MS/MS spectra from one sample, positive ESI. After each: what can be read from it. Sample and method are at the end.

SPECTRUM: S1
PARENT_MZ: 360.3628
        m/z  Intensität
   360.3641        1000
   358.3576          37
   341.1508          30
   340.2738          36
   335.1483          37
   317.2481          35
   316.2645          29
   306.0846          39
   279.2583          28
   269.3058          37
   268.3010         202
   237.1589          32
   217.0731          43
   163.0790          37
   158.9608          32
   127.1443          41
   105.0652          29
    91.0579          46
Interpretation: [M]+ of C25H46N; a weak lead is Cetalkonium, CCCCCCCCCCCCCCCC[N+](C)(C)Cc1ccccc1 or something close to it. Retention time: 7.2 min.

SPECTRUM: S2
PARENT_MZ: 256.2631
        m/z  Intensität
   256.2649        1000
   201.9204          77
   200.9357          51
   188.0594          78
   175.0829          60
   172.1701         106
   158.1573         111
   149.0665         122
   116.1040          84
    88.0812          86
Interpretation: Best ion formula, uncertain: C16H34NO+. Retention time: 7.3 min.

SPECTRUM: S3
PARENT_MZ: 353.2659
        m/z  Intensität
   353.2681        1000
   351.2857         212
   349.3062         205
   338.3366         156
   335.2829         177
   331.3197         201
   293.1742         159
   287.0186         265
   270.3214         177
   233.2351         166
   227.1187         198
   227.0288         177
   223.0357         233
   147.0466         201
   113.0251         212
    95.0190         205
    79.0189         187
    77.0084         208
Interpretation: Best ion formula, uncertain: C19H38NaO4+. This ion alone may not settle the call. Some main peaks are unassigned, so the spectrum may be mixed. Retention time: 7.4 min.

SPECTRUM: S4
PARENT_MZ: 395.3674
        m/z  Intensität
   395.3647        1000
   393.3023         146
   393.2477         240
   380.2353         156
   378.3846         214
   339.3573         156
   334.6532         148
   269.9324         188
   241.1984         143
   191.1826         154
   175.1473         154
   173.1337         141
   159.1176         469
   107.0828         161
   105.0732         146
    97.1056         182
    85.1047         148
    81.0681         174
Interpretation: Best ion formula, uncertain: C29H47+. This scan alone may not settle the call. Some main peaks are unassigned, so the spectrum may be mixed. Retention time: 7.4 min.

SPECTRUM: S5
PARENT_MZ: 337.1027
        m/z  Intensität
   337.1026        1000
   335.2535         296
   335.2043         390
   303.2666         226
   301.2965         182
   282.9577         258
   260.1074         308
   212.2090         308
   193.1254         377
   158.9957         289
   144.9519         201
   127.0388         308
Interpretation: Best ion formula, uncertain: C18H18NaO5+. This scan alone may not settle the call. Some main peaks are unassigned, so the spectrum may be mixed. Retention time: 7.4 min.

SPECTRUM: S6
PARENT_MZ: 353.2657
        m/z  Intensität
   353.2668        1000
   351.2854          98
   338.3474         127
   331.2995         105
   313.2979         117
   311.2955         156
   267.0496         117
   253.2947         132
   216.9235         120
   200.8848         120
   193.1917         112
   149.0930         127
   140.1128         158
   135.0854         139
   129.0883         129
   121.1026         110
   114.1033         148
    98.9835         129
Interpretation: The ion is C19H38NaO4+. This ion alone may not settle the call. Retention time: 7.4 min.

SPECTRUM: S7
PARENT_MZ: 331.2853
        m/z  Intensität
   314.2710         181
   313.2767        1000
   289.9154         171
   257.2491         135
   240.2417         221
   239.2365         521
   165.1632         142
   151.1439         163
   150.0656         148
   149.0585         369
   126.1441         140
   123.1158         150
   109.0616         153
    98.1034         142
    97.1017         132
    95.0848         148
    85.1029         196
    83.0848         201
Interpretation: Ion C19H39O4+, likely [M+H]+ of C19H38O4; structure open. Retention time: 7.4 min.

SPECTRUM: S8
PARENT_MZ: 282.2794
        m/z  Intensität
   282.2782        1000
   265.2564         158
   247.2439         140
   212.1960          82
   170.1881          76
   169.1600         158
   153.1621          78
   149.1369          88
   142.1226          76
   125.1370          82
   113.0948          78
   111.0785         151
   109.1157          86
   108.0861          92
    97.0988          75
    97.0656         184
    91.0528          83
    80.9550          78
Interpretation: Probably FA 18:1 amide, C18H35NO, as [M+H]+. Retention time: 7.5 min.

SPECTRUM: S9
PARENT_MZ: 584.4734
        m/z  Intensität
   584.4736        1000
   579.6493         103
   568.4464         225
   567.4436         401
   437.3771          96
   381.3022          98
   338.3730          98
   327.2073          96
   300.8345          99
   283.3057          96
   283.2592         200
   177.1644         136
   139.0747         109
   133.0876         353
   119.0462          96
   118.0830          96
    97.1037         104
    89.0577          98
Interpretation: Best ion formula, uncertain: C30H66NO9+. This scan alone may not settle the call. Retention time: 7.5 min.

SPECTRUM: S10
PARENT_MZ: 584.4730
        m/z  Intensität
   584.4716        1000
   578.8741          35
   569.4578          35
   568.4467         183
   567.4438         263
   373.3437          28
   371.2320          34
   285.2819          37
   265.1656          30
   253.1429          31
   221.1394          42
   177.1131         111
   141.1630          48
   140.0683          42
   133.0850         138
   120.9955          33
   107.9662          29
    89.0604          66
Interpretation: [M+NH4]+ of C30H62O9; a weak lead is CCCCCCCCCCCCCCOCCOCCOCCOCCOCCOCCOCCOCCO or something close to it. Retention time: 7.5 min.
Ranked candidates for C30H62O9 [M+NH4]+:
CCCCCCCCCCCCCCOCCOCCOCCOCCOCCOCCOCCOCCO (60%)
none of these (40%)
Peak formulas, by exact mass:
89.0604: C4H9O2+
133.0850: C6H13O3+
141.1630: C10H21+
177.1131: C8H17O4+
221.1394: C10H21O5+
253.1429: C14H21O4+
265.1656: C12H25O6+
567.4438: C30H63O9+
584.4716: precursor

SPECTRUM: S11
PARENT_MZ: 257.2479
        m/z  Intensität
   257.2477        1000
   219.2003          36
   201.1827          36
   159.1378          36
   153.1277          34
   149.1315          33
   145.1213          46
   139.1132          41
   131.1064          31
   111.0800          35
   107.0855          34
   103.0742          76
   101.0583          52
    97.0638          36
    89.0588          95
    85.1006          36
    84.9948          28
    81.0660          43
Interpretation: The ion is C16H33O2+. Retention time: 7.9 min.

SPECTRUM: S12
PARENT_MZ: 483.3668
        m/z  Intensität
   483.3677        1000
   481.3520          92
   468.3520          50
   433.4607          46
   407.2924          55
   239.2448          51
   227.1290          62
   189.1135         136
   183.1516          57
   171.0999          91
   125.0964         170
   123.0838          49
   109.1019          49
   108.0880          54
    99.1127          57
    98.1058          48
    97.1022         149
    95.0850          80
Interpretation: Best ion formula, uncertain: C28H51O6+. Possibly formed in the source. Retention time: 8.1 min.

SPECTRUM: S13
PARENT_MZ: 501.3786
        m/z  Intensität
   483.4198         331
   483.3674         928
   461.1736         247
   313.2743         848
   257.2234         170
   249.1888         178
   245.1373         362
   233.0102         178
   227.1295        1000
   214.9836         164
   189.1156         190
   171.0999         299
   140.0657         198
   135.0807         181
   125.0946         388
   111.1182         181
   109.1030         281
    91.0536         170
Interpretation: The ion is C28H53O7+. This ion alone may not settle the call. Retention time: 8.1 min.

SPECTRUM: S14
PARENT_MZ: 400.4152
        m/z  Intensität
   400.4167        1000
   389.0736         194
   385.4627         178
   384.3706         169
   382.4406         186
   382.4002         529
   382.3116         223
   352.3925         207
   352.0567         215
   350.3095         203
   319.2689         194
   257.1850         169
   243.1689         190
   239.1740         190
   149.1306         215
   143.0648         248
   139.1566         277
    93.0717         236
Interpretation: Best ion formula, uncertain: C25H54NO2+. Some main peaks are unassigned, so the spectrum may be mixed. Retention time: 8.2 min.

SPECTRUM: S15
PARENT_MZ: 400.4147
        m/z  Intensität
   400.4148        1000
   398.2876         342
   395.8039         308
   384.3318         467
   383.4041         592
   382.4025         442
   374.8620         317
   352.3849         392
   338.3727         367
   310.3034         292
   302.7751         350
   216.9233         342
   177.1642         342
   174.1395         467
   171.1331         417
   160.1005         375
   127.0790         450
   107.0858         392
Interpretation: Best ion formula, uncertain: C25H54NO2+. This scan alone may not settle the call. Some main peaks are unassigned, so the spectrum may be mixed. Retention time: 8.2 min.

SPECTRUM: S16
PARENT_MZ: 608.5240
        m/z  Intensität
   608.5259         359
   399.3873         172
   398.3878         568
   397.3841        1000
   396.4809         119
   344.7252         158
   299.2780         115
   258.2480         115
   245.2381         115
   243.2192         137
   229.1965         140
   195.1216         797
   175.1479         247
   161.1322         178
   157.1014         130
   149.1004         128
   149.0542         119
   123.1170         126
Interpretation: Best ion formula, uncertain: C37H70NO5+. Retention time: 8.4 min.

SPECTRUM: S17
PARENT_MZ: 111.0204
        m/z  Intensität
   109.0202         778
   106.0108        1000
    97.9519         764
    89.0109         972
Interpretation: Best ion formula, uncertain: C2H8O3P+. This scan alone may not settle the call. Some main peaks are unassigned, so the spectrum may be mixed. Retention time: 8.8 min.

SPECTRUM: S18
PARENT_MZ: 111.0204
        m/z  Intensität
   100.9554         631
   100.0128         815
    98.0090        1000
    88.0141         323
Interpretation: Best ion formula, uncertain: C2H8O3P+. This scan alone may not settle the call. Some main peaks are unassigned, so the spectrum may be mixed. Retention time: 8.9 min.

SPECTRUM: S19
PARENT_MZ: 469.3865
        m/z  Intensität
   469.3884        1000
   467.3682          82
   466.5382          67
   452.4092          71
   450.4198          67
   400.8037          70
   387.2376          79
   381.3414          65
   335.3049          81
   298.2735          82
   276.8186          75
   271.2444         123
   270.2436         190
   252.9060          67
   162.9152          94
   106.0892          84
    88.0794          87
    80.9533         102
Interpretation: Best ion formula, uncertain: C26H54NaO5+. This ion alone may not settle the call. Retention time: 8.9 min.

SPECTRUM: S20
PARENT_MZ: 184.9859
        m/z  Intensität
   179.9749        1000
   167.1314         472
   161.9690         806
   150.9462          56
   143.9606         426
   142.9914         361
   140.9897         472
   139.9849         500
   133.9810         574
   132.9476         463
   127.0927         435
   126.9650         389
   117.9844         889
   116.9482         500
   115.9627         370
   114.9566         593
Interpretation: Reads as inorganic or metal-containing ion. This scan alone may not settle the call. Retention time: 9.0 min.

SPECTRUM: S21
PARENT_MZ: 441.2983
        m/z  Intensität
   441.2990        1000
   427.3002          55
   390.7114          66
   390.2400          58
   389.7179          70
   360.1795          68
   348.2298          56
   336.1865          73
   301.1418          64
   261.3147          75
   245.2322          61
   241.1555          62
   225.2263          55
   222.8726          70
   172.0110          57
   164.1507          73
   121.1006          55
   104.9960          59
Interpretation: Best ion formula, uncertain: C26H42NaO4+. This ion alone may not settle the call. Retention time: 9.0 min.

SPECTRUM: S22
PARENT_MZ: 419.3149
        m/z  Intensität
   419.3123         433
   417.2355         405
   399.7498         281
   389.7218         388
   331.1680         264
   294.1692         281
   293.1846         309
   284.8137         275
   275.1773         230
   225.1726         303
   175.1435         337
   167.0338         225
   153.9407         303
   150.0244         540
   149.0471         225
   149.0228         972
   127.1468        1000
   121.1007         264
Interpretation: Ion C26H43O4+, likely [M+H]+ of C26H42O4; structure open. Some main peaks are unassigned, so the spectrum may be mixed. Retention time: 9.0 min.

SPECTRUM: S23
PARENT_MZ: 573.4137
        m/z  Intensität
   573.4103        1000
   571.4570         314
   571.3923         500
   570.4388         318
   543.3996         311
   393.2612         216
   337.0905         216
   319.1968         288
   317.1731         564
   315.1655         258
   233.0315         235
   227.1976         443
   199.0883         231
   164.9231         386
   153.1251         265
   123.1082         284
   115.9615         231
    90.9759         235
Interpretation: The ion is C33H58NaO6+. This scan alone may not settle the call. Some main peaks are unassigned, so the spectrum may be mixed. Retention time: 9.1 min.

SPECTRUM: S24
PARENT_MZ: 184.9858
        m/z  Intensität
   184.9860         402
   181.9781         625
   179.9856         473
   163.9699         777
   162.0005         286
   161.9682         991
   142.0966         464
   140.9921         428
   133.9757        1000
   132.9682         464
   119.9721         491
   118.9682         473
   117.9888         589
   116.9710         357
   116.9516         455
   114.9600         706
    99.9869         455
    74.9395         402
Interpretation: Reads as inorganic or metal-containing ion. This scan alone may not settle the call. Retention time: 9.2 min.

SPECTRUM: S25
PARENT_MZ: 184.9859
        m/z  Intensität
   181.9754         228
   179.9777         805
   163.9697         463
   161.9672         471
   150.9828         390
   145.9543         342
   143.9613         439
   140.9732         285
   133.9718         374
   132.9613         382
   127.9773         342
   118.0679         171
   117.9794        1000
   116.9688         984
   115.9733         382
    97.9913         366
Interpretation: Reads as inorganic or metal-containing ion. This scan alone may not settle the call. Retention time: 9.2 min.

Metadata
Organism listed for the study: Homo sapiens
Acquired on: maXis
Preparation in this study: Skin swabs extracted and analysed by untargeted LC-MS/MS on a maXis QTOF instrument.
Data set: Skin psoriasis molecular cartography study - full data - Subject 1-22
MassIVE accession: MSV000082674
